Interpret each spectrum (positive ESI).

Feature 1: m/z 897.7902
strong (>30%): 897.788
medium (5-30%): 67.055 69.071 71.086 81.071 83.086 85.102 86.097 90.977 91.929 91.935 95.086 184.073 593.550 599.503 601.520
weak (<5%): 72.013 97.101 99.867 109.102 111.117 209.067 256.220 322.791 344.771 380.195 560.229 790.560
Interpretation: Fragments with one fitting formula: 111.117 C8H15+, 109.102 C8H13+, 97.101 C7H13+, 95.086 C7H11+, 86.097 C5H12N+, 85.102 C6H13+, 83.086 C6H11+, 81.071 C6H9+, 71.086 C5H11+, 69.071 C5H9+, 67.055 C5H7+. RT = 1033 s

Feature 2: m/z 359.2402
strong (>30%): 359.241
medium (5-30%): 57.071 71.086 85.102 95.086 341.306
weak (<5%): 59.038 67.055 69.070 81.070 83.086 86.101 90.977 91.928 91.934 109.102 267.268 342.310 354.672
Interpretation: Likely formula C17H36O6 ([M+Na]+, ion C17H36NaO6+). Likely class: Organooxygen compounds. This ion alone may not settle the call. RT = 1034 s.
Fragment ions: 57.071 C4H9+; 67.055 C5H7+; 69.070 C5H9+; 71.086 C5H11+; 81.070 C6H9+; 83.086 C6H11+; 85.102 C6H13+; 95.086 C7H11+; 109.102 C8H13+; 359.241 precursor

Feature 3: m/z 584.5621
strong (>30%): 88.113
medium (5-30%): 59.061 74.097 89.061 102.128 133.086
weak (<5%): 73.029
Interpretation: Best ion formula, uncertain: C36H74NO4+. The call may need more than this one scan. RT = 1035 s.
Fragment ions: 74.097 C4H12N+; 88.113 C5H14N+; 102.128 C6H16N+

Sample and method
Source: Homo sapiens
Mass spectrometer: Q-Exactive
Preparation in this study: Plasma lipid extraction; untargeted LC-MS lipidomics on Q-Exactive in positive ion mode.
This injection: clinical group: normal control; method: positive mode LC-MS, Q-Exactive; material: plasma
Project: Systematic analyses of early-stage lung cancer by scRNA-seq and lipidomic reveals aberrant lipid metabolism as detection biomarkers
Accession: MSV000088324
